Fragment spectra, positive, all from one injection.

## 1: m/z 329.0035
strong (>30%): 98.9853 174.9920 252.9926 329.0078
medium (5-30%): 176.9894 222.8793 250.9994 270.1382 276.2043 286.0655
Assignment: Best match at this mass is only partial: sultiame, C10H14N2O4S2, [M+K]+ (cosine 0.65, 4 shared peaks). Formula: undetermined. tR 0.1 min.

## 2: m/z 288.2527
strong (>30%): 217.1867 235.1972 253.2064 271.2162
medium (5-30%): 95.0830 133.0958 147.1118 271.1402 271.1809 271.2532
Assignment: Tentative composition C16H34NO3+. Much of the strong signal is not assigned to this ion. tR 0.3 min.

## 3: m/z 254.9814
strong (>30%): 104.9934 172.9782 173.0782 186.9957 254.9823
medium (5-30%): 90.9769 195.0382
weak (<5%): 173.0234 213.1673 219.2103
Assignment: Reads as salt cluster ion (C5H7O6Na4+). Confidence 0.97. tR 0.4 min.

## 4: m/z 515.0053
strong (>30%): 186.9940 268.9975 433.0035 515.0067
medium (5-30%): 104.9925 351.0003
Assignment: Reads as salt cluster ion (C12H18O12Na7+). Confidence 0.92. tR 0.4 min.

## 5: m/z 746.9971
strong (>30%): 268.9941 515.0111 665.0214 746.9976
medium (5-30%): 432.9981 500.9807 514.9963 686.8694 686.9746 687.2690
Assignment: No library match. Formula: undetermined. Losses from the precursor: C2H4O2 to 686.9746. tR 0.4 min.

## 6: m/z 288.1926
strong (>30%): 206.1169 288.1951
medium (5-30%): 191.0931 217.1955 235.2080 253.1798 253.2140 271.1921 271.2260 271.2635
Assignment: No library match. Formula: undetermined. tR 0.5 min.

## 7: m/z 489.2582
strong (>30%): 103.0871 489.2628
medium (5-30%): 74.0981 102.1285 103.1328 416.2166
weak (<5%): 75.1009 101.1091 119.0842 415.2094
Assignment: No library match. Formula: undetermined. Fragments with one fitting formula: 103.0871 C4H11N2O+, 102.1285 C6H16N+. tR 0.6 min.

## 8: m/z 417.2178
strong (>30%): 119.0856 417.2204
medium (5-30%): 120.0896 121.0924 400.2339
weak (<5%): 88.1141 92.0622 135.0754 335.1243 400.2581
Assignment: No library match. Tentative formulas, best first: C26H29N2O3+ (score 0.18, explains 57%). Fragments with one fitting formula: 119.0856 C9H11+. tR 0.6 min.

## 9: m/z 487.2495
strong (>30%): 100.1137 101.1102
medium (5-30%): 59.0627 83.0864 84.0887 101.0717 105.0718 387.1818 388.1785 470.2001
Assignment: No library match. Formula: undetermined. Fragments with one fitting formula: 101.0717 C4H9N2O+, 83.0864 C6H11+. tR 0.6 min.

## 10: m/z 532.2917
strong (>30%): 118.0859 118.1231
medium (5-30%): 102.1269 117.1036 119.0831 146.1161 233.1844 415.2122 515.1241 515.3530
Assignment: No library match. Formula: undetermined. Fragments with one fitting formula: 118.1231 C6H16NO+, 118.0859 C5H12NO2+, 117.1036 C5H13N2O+, 102.1269 C6H16N+. tR 0.7 min.

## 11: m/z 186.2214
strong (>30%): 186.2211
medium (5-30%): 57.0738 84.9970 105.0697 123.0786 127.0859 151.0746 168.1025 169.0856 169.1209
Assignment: Tentative composition C12H28N+. tR 0.8 min.

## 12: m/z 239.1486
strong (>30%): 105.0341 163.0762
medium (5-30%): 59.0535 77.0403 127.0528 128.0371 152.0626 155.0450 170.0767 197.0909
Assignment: Tentative composition C10H23O6+. The call may need more than this one scan. tR 0.9 min.

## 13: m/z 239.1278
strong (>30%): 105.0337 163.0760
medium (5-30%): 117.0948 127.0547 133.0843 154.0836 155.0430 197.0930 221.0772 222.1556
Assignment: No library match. Tentative formulas, best first: C13H19O4+ (score 0.11, explains 28%). tR 1.1 min.

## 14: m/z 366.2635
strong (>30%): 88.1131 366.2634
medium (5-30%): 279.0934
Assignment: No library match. Tentative formulas, best first: C21H36NO4+ (score 0.41, explains 45%). Fragments with one fitting formula: 88.1131 C5H14N+. tR 1.1 min.

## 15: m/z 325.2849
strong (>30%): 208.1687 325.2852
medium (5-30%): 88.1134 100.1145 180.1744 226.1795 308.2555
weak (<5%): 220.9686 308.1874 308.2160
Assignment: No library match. Tentative formulas, best first: C19H37N2O2+ (score 0.94, explains 44%). The first would be C19H36N2O2 as [M+H]+. Assuming C19H37N2O2+: main product ions: 308.2555 C19H34NO2+, 226.1795 C13H24NO2+, 208.1687 C13H22NO+, 180.1744 C12H22N+, 88.1134 C5H14N+. tR 1.2 min.

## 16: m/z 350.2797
strong (>30%): 350.2799 [C20H36N3O2+ (precursor)]
medium (5-30%): 100.1136 225.1960 [C13H25N2O+ (loss of C7H11NO)]
weak (<5%): 83.0876 143.1184 [C7H15N2O+] 151.0972 227.2005 268.2003 [C14H26N3O2+ (loss of C6H10)] 315.1831 333.2935
Assignment: Ion C20H36N3O2+, likely [M+H]+ of C20H35N3O2; structure open. Confidence 0.86. tR 1.6 min.
Possible structures for C20H35N3O2 [M+H]+ (probability): 0.48 1,3-dicyclohexyl-1-(cyclohexylcarbamoyl)urea, O=C(NC1CCCCC1)N(C(=O)NC1CCCCC1)C1CCCCC1; 0.04 1,1-dicyclohexyl-3-(cyclohexylcarbamoyl)urea, O=C(NC(=O)N(C1CCCCC1)C1CCCCC1)NC1CCCCC1; 0.48 other

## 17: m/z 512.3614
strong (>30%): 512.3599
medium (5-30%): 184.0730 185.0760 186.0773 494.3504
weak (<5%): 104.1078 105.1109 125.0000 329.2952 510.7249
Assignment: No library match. Formula: undetermined. Losses from the precursor: H2O to 494.3504. Fragments with one fitting formula: 104.1078 C5H14NO+. tR 1.9 min.

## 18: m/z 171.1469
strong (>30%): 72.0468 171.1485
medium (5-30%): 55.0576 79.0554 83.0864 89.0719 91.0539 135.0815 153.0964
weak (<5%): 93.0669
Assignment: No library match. Formula: undetermined. tR 2.2 min.

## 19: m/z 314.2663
strong (>30%): 279.2308 [C18H31O2+ (loss of H2O + NH3)] 297.2407 [C18H33O3+ (loss of NH3)] 314.2694 [C18H36NO3+ (precursor)]
medium (5-30%): 91.0554 [C7H7+] 135.0801 [C9H11O+ (loss of C9H25NO2)] 149.0238 243.2085 [C18H27+ (loss of H9NO3)] 261.2223 [C18H29O+ (loss of 2 H2O + NH3)] 268.2610 [C17H34NO+ (loss of CH2O2)] 297.2790
Assignment: Ion C18H36NO3+, likely [M+NH4]+ of C18H32O3; structure open. Confidence 0.83. tR 2.2 min.

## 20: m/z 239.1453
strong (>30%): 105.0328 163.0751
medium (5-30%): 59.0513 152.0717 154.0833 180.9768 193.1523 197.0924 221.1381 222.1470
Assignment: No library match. Formula: undetermined. tR 2.2 min.

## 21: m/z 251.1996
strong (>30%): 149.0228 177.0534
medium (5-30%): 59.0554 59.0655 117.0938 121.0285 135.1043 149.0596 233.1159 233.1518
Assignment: Tentative composition C16H27O2+. This ion alone may not settle the call. tR 2.2 min.

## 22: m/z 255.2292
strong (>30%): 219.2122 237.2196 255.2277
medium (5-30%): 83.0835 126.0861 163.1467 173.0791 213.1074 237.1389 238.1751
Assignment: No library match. Formula: undetermined. Losses from the precursor: H2O to 237.2196. tR 2.2 min.

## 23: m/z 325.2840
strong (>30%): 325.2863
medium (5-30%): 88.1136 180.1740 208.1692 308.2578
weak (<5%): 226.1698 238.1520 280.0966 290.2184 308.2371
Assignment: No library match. Tentative formulas, best first: C19H37N2O2+ (score 0.58, explains 31%). The first would be C19H36N2O2 as [M+H]+. Assuming C19H37N2O2+: main product ions: 308.2578 C19H34NO2+, 208.1692 C13H22NO+, 180.1740 C12H22N+. Losses from the precursor: NH3 to 308.2578. tR 2.3 min.

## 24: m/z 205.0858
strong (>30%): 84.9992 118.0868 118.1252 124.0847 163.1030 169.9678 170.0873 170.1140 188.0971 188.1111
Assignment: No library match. Formula: undetermined. tR 2.3 min.

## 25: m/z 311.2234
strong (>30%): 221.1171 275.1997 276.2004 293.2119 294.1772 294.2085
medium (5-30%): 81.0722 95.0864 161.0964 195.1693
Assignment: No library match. Formula: undetermined. Losses from the precursor: H2O to 293.2119. Fragments with one fitting formula: 95.0864 C7H11+. tR 2.5 min.

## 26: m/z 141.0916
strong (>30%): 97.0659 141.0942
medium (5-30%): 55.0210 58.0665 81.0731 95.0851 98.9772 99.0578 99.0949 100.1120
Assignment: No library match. Formula: undetermined. Fragments with one fitting formula: 97.0659 C6H9O+. tR 2.7 min.

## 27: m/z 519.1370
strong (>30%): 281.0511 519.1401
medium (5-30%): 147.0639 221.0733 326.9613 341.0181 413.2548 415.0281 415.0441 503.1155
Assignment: Reads as siloxane background ion. A better scan would help confirm this. Confidence 0.93. tR 2.9 min.

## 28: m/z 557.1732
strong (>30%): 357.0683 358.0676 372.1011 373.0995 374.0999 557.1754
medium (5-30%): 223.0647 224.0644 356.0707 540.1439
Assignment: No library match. Tentative formulas, best first: C31H29N2O6S+ (score 0.11, explains 100%). tR 2.9 min.

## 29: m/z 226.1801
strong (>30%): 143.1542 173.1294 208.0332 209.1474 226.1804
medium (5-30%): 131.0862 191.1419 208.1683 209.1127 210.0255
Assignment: The ion is C13H24NO2+. A better scan would help confirm this. Much of the strong signal is not assigned to this ion. tR 2.9 min.

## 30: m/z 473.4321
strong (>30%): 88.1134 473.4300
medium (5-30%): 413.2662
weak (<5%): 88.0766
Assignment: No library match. Tentative formulas, best first: C27H57N2O4+ (score 0.11, explains 57%). Fragments with one fitting formula: 88.1134 C5H14N+, 88.0766 C4H10NO+. tR 3.0 min.

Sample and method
Material: standard lipid mix
Run type: standard
Project: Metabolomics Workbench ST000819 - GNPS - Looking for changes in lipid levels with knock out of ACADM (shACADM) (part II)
Tags: Metabolomics Workbench, ST000819, MS analysis
